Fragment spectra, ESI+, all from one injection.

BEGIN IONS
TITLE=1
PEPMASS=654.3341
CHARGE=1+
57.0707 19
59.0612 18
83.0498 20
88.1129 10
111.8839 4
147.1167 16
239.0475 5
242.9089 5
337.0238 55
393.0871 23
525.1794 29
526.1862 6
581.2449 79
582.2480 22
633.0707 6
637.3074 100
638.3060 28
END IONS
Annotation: Best ion formula, uncertain: C33H54NO8P2+. Retention 266 s.
Assigned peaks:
  m/z 638.3060 C32H50NO8P2+ (loss of CH4)
  m/z 637.3074 C33H51O8P2+ (loss of NH3)
  m/z 581.2449 C29H43O8P2+ (loss of C4H11N)
  m/z 525.1794 C25H35O8P2+ (loss of C8H19N)
  m/z 393.0871 C15H23O8P2+
  m/z 239.0475 C11H12O4P+
  m/z 147.1167 C11H15+
  m/z 83.0498 C5H7O+
  m/z 57.0707 C4H9+

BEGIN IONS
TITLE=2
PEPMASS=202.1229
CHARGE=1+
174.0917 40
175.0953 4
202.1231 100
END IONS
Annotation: Tentatively 6-ethoxy-2,4-dimethylquinoline, CCOc1ccc2nc(C)cc(C)c2c1 (C13H15NO, [M+H]+). Likely class: Quinolines and derivatives. Retention 258 s.
Possible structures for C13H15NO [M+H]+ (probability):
  6-ethoxy-2,4-dimethylquinoline, CCOc1ccc2nc(C)cc(C)c2c1, p=0.67
  not listed, p=0.33
Assigned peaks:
  m/z 202.1231 precursor
  m/z 174.0917 C11H12NO+ (loss of C2H4)

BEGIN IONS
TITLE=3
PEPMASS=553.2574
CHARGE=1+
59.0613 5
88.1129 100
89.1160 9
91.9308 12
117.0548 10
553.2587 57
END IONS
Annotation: By mass alone: 117.0548 C5H9O3+, 88.1129 C5H14N+. Retention 263 s.

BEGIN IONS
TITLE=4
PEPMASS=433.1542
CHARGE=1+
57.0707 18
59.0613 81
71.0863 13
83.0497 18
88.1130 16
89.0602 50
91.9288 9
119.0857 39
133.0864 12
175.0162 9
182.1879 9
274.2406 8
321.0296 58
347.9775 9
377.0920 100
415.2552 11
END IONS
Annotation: Mass differences fit C4H8 to 377.0920. By mass alone: 119.0857 C9H11+, 89.0602 C4H9O2+, 88.1130 C5H14N+, 71.0863 C5H11+, 59.0613 C2H7N2+, 57.0707 C4H9+. Often a marker: 89.0602 (polyethylene glycol unit); isomers are possible. Tentative formulas, best first: C21H26N2O6P+, score 0.09. Retention 269 s.

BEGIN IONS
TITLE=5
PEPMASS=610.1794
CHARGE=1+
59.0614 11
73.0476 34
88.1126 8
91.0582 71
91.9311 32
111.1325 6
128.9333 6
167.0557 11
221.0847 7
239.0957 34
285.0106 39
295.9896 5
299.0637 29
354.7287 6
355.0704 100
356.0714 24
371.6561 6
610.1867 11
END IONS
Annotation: Likely siloxane background ion. Retention 263 s.

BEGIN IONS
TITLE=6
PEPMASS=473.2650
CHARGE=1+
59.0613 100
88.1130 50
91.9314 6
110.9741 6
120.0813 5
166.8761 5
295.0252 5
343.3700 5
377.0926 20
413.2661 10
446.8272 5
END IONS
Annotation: By mass alone: 88.1130 C5H14N+, 59.0613 C2H7N2+. Tentative formulas, best first: C26H37N2O6+, score 0.09. Retention 271 s.

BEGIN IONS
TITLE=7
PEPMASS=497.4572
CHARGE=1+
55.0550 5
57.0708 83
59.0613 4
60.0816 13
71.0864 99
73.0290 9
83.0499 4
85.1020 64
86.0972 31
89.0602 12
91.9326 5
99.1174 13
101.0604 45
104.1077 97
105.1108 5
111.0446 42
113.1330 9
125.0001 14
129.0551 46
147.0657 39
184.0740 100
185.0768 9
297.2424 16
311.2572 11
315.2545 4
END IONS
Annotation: By mass alone: 113.1330 C8H17+, 104.1077 C5H14NO+, 99.1174 C7H15+, 89.0602 C4H9O2+, 86.0972 C5H12N+, 85.1020 C6H13+, 73.0290 C3H5O2+, 71.0864 C5H11+, 60.0816 C3H10N+, 57.0708 C4H9+, 55.0550 C4H7+. Often a marker: 104.1077 (choline); isomers are possible. Retention 264 s.

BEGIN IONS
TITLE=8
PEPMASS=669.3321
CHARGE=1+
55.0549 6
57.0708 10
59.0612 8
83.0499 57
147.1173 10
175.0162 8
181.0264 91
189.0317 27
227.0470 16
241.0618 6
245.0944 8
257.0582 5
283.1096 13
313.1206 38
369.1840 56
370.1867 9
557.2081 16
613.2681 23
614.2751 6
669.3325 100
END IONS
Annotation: Ion C34H55O9P2+, likely [M+H]+ of C34H54O9P2; structure open. Retention 270 s.
Possible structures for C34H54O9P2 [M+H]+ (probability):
  COP(=O)(OCC1(CO)COP(=O)(Oc2ccc(C(C)(C)C)cc2C(C)(C)C)OC1)Oc1ccc(C(C)(C)C)cc1C(C)(C)C (in silico), p=0.19
  not listed, p=0.81
Assigned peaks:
  m/z 669.3325 precursor
  m/z 613.2681 C30H47O9P2+ (loss of C4H8)
  m/z 557.2081 C26H39O9P2+ (loss of C8H16)
  m/z 369.1840 C19H30O5P+
  m/z 313.1206 C15H22O5P+
  m/z 283.1096 C14H20O4P+
  m/z 257.0582 C11H14O5P+
  m/z 245.0944 C11H18O4P+
  m/z 241.0618 C11H14O4P+
  m/z 227.0470 C10H12O4P+
  m/z 189.0317 C7H10O4P+
  m/z 181.0264 C5H10O5P+
  m/z 175.0162 C6H8O4P+
  m/z 147.1173 C11H15+
  m/z 83.0499 C5H7O+
  m/z 57.0708 C4H9+
  m/z 55.0549 C4H7+

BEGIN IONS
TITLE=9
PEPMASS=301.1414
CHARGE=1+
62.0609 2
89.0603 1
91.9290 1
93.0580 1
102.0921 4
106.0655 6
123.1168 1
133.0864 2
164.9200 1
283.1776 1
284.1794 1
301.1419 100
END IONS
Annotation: By mass alone: 106.0655 C7H8N+, 89.0603 C4H9O2+, 62.0609 C2H8NO+. Often a marker: 89.0603 (polyethylene glycol unit); isomers are possible. Retention 258 s.

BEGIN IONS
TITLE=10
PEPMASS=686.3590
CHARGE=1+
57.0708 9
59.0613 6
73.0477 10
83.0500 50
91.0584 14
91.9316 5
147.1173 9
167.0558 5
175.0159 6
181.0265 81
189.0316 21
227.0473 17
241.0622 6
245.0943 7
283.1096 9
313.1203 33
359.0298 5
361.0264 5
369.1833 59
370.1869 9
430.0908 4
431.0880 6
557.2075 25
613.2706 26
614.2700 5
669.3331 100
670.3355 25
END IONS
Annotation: Ion C34H58NO9P2+, likely [M+NH4]+ of C34H54O9P2; structure open. Retention 270 s.
Assigned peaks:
  m/z 669.3331 C34H55O9P2+ (loss of NH3)
  m/z 614.2700 C29H46NO9P2+ (loss of C5H12)
  m/z 613.2706 C30H47O9P2+ (loss of C4H11N)
  m/z 557.2075 C26H39O9P2+ (loss of C8H19N)
  m/z 369.1833 C19H30O5P+
  m/z 313.1203 C15H22O5P+
  m/z 283.1096 C14H20O4P+
  m/z 245.0943 C11H18O4P+
  m/z 241.0622 C11H14O4P+
  m/z 227.0473 C10H12O4P+
  m/z 189.0316 C7H10O4P+
  m/z 181.0265 C5H10O5P+
  m/z 175.0159 C6H8O4P+
  m/z 167.0558 C5H11O6+
  m/z 147.1173 C11H15+
  m/z 83.0500 C5H7O+
  m/z 57.0708 C4H9+

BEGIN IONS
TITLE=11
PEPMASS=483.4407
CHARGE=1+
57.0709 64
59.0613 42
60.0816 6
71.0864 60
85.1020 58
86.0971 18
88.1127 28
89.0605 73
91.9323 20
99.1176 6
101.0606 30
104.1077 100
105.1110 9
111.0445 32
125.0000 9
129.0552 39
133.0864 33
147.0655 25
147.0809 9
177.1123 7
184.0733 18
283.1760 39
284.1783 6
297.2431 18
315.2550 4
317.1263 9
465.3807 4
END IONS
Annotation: By mass alone: 104.1077 C5H14NO+, 99.1176 C7H15+, 89.0605 C4H9O2+, 88.1127 C5H14N+, 86.0971 C5H12N+, 85.1020 C6H13+, 71.0864 C5H11+, 60.0816 C3H10N+, 59.0613 C2H7N2+, 57.0709 C4H9+. Often a marker: 104.1077 (choline), 89.0605 (polyethylene glycol unit); isomers are possible. Retention 267 s.

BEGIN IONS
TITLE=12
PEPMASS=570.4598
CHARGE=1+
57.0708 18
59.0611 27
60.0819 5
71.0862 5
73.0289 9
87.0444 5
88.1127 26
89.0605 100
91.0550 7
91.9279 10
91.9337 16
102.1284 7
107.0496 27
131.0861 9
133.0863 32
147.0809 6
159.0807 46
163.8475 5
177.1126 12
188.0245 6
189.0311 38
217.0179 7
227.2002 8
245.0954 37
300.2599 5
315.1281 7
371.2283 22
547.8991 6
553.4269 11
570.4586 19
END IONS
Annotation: Composition C29H64NO9+; not identified further. A better scan would help confirm this. Retention 263 s.
Assigned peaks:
  m/z 570.4586 precursor
  m/z 371.2283 C16H35O9+ (loss of C13H29N)
  m/z 227.2002 C14H27O2+
  m/z 177.1126 C8H17O4+
  m/z 159.0807 C11H11O+
  m/z 147.0809 C10H11O+
  m/z 133.0863 C6H13O3+
  m/z 131.0861 C10H11+
  m/z 107.0496 C7H7O+
  m/z 91.0550 C7H7+
  m/z 89.0605 C4H9O2+
  m/z 87.0444 C4H7O2+
  m/z 73.0289 C3H5O2+
  m/z 71.0862 C5H11+
  m/z 57.0708 C4H9+

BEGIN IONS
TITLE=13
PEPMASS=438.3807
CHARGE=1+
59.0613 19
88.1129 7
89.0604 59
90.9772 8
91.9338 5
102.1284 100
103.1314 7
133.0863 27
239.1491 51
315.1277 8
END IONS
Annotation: Best ion formula, uncertain: C23H52NO6+. Retention 272 s.
Assigned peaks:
  m/z 239.1491 C10H23O6+ (loss of C13H29N)

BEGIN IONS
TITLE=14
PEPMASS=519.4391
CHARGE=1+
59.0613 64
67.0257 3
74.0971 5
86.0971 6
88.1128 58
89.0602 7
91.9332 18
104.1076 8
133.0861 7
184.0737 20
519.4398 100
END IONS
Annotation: By mass alone: 104.1076 C5H14NO+, 89.0602 C4H9O2+, 88.1128 C5H14N+, 86.0971 C5H12N+, 74.0971 C4H12N+, 59.0613 C2H7N2+. Retention 269 s.

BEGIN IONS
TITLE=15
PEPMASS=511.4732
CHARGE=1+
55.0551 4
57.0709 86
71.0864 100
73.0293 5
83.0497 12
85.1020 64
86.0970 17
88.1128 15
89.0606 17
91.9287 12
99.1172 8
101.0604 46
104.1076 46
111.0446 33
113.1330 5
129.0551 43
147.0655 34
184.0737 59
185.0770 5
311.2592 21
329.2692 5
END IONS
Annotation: By mass alone: 104.1076 C5H14NO+, 99.1172 C7H15+, 89.0606 C4H9O2+, 88.1128 C5H14N+, 86.0970 C5H12N+, 85.1020 C6H13+, 71.0864 C5H11+, 57.0709 C4H9+. Often a marker: 104.1076 (choline), 89.0606 (polyethylene glycol unit); isomers are possible. Retention 262 s.

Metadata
Species: Homo sapiens
MS platform: Q-Exactive
Study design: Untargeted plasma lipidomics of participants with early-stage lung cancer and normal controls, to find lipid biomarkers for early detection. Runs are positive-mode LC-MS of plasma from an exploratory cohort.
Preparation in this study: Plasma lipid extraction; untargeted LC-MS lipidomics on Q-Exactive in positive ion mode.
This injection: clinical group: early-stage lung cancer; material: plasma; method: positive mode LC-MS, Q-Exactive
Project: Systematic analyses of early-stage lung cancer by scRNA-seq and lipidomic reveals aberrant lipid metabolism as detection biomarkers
